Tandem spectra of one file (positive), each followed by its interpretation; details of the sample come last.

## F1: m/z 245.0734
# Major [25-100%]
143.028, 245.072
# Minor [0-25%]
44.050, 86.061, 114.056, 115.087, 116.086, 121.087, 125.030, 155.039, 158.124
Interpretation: By mass alone: 121.087 C5H13O3+, 115.087 C5H11N2O+, 114.056 C5H8NO2+, 44.050 C2H6N+. Elutes at 570 s.

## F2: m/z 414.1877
# Major [25-100%]
104.107 [C5H14NO+], 184.073 [C5H15NO4P+]
# Minor [0-25%]
86.096 [C5H12N+], 105.109, 111.078, 116.070, 119.084, 123.115, 125.019, 133.085, 137.059, 160.035, 166.059, 185.077, 213.107, 231.124, 258.110, 307.975, 396.175, 414.188 [C16H33NO9P+ (precursor)]
Interpretation: A weak lead: LPC 8:1;O2, C16H32NO9P, [M+H]+. Estimated probability 0.67. Elutes at 568 s.

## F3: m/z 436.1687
# Major [25-100%]
104.107 [C5H14NO+], 377.096 [C13H23NaO9P+ loss of C3H9N], 436.169 [C16H32NNaO9P+ (precursor)]
# Minor [0-25%]
71.086, 86.098, 105.106, 146.981, 160.033, 162.048, 178.009, 253.069, 253.103 [C11H18NaO5+], 297.076, 299.094, 301.109, 333.062, 336.067, 368.078, 376.293, 377.264, 377.419, 378.101
Interpretation: A weak lead: LPC 8:1;O2, C16H32NO9P, [M+Na]+. Estimated probability 0.81. Elutes at 572 s.

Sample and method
Sample origin: Homo sapiens
Acquired on: 6545 Q-TOF LC/MS
Data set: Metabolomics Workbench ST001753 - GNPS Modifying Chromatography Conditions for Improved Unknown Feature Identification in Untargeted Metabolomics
